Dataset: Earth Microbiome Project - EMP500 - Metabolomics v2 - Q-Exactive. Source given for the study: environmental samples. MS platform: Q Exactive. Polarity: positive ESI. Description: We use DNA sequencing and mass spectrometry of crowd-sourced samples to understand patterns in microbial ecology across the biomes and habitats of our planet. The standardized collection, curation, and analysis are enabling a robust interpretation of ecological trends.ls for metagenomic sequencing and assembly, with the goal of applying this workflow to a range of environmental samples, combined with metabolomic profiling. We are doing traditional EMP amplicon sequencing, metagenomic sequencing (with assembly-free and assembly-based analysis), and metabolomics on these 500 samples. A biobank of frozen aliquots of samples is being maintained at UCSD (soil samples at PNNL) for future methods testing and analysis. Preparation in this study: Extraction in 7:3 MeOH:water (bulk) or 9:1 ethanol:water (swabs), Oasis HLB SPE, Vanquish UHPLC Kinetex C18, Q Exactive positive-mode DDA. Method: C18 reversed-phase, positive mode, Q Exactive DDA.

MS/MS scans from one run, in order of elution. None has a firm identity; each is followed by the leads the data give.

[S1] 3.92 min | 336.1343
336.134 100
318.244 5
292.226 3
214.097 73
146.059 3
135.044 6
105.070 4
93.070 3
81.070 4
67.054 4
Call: Formula candidates: C19H18N3O3+ (score 0.84, explains 62%). Top candidate: [M+H]+ of C19H17N3O3. Under C19H18N3O3+: peaks explained: 214.097 C12H12N3O+, 135.044 C8H7O2+, 105.070 C8H9+, 81.070 C6H9+, 67.054 C5H7+.

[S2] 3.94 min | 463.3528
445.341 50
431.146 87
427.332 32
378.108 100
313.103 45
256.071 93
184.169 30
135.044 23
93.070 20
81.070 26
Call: Mass differences fit 2 H2O to 427.332. Small ions: 93.070 C7H9+, 81.070 C6H9+.

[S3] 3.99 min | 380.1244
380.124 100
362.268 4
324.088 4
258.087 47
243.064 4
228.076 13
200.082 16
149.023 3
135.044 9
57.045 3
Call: C20H18N3O5+; most likely C20H17N3O5 as [M+H]+. No structure assigned. A better scan would help confirm this. Confidence 0.81.
Annotated peaks: 380.124 precursor; 258.087 C13H12N3O3+; 228.076 C12H10N3O2+; 200.082 C11H10N3O+; 149.023 C8H5O3+; 135.044 C8H7O2+; 57.045 C2H5N2+
